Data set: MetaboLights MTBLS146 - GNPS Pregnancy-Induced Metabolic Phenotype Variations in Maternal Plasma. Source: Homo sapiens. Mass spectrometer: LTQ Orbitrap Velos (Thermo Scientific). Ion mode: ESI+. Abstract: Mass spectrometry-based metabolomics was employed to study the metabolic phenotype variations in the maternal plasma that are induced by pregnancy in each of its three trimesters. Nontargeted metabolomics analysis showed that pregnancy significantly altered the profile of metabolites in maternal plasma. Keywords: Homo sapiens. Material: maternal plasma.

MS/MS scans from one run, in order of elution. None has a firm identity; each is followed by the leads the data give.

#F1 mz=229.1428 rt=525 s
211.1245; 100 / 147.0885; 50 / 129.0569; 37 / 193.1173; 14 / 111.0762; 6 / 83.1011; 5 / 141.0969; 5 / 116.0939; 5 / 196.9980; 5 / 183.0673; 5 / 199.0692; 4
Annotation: Best ion formula, uncertain: C12H21O4+. A better scan would help confirm this. Much of the strong signal is not assigned to this ion.

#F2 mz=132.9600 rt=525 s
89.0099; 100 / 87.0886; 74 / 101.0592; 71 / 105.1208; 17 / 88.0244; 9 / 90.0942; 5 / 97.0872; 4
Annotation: Likely inorganic or metal-containing ion. A better scan would help confirm this. Estimated probability 0.78.

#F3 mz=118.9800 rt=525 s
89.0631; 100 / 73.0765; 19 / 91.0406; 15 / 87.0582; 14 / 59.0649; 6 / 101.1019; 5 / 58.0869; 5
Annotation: Likely inorganic or metal-containing ion. A better scan would help confirm this. Estimated probability 0.78.

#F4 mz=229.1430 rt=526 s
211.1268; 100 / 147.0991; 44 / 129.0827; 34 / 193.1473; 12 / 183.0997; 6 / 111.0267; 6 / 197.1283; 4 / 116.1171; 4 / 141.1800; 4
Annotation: Best ion formula, uncertain: C12H21O4+. A better scan would help confirm this. Much of the strong signal is not assigned to this ion.

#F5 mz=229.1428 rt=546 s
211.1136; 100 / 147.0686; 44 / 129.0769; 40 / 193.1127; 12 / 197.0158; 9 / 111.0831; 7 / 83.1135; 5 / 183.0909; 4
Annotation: Ion formula C12H21O4+; adduct and structure open. A better scan would help confirm this. Much of the strong signal is not assigned to this ion.

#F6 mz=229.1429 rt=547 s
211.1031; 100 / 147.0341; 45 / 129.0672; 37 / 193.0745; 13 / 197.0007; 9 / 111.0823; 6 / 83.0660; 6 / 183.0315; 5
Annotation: Best ion formula, uncertain: C12H21O4+. A better scan would help confirm this. Much of the strong signal is not assigned to this ion.

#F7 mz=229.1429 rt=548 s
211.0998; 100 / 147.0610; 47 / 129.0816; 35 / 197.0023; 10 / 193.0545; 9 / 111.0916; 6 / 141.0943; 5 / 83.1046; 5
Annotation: Best ion formula, uncertain: C12H21O4+. A better scan would help confirm this. Much of the strong signal is not assigned to this ion.

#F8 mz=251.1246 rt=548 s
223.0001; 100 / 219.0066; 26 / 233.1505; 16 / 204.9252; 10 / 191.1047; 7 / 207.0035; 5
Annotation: Ion formula C12H20NaO4+; adduct and structure open. This ion alone may not settle the call. Much of the strong signal is not assigned to this ion.
